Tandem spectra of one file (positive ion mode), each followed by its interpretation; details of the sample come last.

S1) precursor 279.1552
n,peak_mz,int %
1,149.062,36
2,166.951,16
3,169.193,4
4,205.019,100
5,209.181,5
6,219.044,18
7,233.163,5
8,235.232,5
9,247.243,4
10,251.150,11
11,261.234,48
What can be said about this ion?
Best ion formula, uncertain: C14H24NaO4+. A better scan would help confirm this. Some main peaks are unassigned, so the spectrum may be mixed. It comes off at 42.7 min.

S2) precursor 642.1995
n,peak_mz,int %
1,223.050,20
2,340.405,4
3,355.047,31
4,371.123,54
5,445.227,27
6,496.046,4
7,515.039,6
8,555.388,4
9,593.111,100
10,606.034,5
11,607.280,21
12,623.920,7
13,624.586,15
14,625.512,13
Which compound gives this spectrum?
Best ion formula, uncertain: C28H36NO16+. A better scan would help confirm this. Some main peaks are unassigned, so the spectrum may be mixed. It comes off at 43.1 min.

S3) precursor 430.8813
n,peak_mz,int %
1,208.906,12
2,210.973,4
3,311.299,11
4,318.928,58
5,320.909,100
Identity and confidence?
Reads as inorganic or metal-containing ion. It comes off at 43.4 min.

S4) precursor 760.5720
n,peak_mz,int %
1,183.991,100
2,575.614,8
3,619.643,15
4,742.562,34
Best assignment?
Best ion formula, uncertain: C45H78NO8+. Some main peaks are unassigned, so the spectrum may be mixed. It comes off at 44.6 min.

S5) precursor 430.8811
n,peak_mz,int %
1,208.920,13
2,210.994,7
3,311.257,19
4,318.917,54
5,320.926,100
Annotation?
Reads as inorganic or metal-containing ion. A better scan would help confirm this. It comes off at 44.8 min.

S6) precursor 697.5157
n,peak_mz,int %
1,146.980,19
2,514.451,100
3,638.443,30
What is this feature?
Neutral losses: C3H9N to 638.443. Formula candidates: C42H69N2O6+ (92% of fragment height). It comes off at 45.4 min.

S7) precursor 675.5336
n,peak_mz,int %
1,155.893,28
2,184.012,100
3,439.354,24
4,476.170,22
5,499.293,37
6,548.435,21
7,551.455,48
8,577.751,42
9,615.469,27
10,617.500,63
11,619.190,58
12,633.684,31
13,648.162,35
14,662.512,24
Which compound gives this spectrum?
Best ion formula, uncertain: C43H72NaO4+. Another ion of the same compound would help confirm this. It comes off at 47.2 min.

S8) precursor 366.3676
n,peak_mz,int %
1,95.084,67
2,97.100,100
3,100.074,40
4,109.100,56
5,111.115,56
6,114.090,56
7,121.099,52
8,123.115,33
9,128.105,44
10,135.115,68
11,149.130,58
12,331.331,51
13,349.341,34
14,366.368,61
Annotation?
Neutral losses: NH3 to 349.341, H2O + NH3 to 331.331. It comes off at 47.3 min.

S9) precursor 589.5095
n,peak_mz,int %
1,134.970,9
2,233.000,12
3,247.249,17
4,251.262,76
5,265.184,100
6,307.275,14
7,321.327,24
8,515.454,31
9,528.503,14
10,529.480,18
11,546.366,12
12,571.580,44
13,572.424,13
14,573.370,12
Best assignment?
Unassigned. It comes off at 47.6 min.

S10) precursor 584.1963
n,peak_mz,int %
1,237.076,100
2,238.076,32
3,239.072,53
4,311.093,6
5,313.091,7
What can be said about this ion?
Best ion formula, uncertain: C26H34NO14+. It comes off at 48.2 min.
Peak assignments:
- m/z 237.076 C12H13O5+
- m/z 313.091 C14H17O8+

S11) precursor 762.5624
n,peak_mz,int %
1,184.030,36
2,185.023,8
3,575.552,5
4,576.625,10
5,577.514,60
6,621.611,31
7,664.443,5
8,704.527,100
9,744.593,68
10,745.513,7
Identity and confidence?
Best ion formula, uncertain: C41H81NO9P+. A better scan would help confirm this. It comes off at 48.2 min.

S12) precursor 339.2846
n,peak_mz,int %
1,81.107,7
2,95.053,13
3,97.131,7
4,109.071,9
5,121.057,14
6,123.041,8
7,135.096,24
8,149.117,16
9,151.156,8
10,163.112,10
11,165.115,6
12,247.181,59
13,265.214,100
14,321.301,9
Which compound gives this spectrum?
Low-mass fragments fit 149.117 C7H17O3+. It comes off at 48.3 min.

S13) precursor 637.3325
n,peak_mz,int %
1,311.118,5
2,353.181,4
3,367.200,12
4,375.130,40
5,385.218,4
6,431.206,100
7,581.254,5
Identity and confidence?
Formula candidates: C32H49N2O11+ (88% of fragment height). It comes off at 48.8 min.

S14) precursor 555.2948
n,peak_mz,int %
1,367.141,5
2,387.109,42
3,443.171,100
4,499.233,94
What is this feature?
Neutral losses: C4H8 to 499.233. Formula candidates: C32H43O8+ (92% of fragment height). Under C32H43O8+: fragments: 499.233 C28H35O8+, 443.171 C24H27O8+, 387.109 C20H19O8+, 367.141 C18H23O8+. It comes off at 49.3 min.

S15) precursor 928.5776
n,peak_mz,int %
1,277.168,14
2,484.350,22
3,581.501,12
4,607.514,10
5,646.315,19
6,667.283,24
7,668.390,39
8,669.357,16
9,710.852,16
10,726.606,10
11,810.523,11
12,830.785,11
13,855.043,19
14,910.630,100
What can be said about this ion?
Best ion formula, uncertain: C52H82NO13+. A better scan would help confirm this. It comes off at 49.6 min.

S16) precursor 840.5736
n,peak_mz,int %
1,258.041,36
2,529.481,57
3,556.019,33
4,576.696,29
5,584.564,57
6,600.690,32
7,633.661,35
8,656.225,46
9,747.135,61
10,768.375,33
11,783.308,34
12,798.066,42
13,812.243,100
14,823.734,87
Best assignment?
Best ion formula, uncertain: C46H83NO10P+. A better scan would help confirm this. Some main peaks are unassigned, so the spectrum may be mixed. It comes off at 49.8 min.

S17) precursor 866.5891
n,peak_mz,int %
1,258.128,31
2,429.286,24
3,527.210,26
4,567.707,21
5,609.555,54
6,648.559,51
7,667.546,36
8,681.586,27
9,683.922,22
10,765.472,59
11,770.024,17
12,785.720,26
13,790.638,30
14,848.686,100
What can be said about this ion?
Best ion formula, uncertain: C48H85NO10P+. It comes off at 50.1 min.

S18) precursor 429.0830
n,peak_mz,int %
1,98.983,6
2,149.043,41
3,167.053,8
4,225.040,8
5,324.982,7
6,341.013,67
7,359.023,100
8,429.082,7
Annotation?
Likely magnesium adduct ion: MgC18H19N3O6S+. It comes off at 50.7 min.

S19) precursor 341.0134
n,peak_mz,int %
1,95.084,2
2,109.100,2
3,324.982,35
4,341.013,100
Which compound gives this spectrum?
Formula candidates: C19H11Cl2O2+ (47% of fragment height). It comes off at 50.7 min.

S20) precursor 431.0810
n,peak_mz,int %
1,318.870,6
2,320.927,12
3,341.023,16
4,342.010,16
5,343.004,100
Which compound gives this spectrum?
Reads as inorganic or metal-containing ion. A better scan would help confirm this. It comes off at 50.8 min.

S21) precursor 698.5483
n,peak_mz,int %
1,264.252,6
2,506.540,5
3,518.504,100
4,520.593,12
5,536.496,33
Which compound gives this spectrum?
Neutral losses: C6H10O5 to 536.496. Formula candidates: C40H77NO6P+ (78% of fragment height). It comes off at 51.5 min.

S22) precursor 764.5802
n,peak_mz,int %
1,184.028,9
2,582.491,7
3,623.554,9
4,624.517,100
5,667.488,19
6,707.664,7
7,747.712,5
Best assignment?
Probably PS O-35:0, C41H82NO9P, as [M+H]+. A better scan would help confirm this. It comes off at 51.8 min.
Peak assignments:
- m/z 623.554 C39H76O3P+ loss of C2H7NO6
- m/z 624.517 C37H70NO6+ loss of C4H13O3P
- m/z 667.488 C35H72O9P+ loss of C6H11N

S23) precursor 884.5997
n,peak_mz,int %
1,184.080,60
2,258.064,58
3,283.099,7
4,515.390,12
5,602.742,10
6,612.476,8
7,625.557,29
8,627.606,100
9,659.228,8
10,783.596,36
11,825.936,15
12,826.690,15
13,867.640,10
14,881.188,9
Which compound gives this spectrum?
Best ion formula, uncertain: C48H87NO11P+. A better scan would help confirm this. It comes off at 51.9 min.
Peak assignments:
- m/z 258.064 C11H15O5P+•
- m/z 612.476 C35H67NO5P+
- m/z 625.557 C42H73O3+
- m/z 627.606 C43H79O2+

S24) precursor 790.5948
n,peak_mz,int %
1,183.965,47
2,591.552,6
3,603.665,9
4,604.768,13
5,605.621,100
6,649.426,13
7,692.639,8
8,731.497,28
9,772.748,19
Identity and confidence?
Tentatively the lipid PS O-37:1 (C43H84NO9P, [M+H]+). A better scan would help confirm this. It comes off at 52.4 min.
Peak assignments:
- m/z 183.965 C2H3NO7P+
- m/z 591.552 C42H71O+ loss of CH14NO8P
- m/z 605.621 C41H81O2+ loss of C2H4NO7P

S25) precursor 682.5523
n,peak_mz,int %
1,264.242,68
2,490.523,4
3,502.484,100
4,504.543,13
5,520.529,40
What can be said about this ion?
Reads as inorganic or metal-containing ion. A better scan would help confirm this. It comes off at 52.5 min.

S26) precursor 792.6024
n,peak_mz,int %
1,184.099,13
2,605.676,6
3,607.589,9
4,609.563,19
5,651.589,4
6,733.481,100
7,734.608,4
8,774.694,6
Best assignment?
Best ion formula, uncertain: C43H85NO9P+. The selected precursor is its M+2 isotope peak. It comes off at 52.5 min.

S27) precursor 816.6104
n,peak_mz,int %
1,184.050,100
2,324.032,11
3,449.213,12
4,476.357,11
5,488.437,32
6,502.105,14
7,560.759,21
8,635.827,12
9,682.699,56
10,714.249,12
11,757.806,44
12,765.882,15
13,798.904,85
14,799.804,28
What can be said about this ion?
Best ion formula, uncertain: C45H87NO9P+. A better scan would help confirm this. It comes off at 53.0 min.

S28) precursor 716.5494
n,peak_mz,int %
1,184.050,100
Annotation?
Formula candidates: C40H80NO5P2+ (55% of fragment height). It comes off at 53.1 min.

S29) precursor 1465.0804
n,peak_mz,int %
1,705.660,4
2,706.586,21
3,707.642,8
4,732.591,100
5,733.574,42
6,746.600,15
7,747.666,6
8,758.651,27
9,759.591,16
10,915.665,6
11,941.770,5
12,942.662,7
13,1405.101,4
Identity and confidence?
Best ion formula, uncertain: C82H152N3O14P2+. Another ion of the same compound would help confirm this. Some main peaks are unassigned, so the spectrum may be mixed. It comes off at 53.5 min.

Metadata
Source: Homo sapiens
MS platform: LTQ Orbitrap Velos
Preparation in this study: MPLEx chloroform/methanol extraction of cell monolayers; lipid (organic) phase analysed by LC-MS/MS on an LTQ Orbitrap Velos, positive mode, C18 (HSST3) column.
Strain: Calu-3
Method: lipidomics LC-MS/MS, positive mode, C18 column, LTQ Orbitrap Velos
Material: cultured lung cells, lipid extract
Treatment: pandemic H1N1 influenza virus (Cal04)
Extract: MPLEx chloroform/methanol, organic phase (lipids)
Time: 36 h
Title: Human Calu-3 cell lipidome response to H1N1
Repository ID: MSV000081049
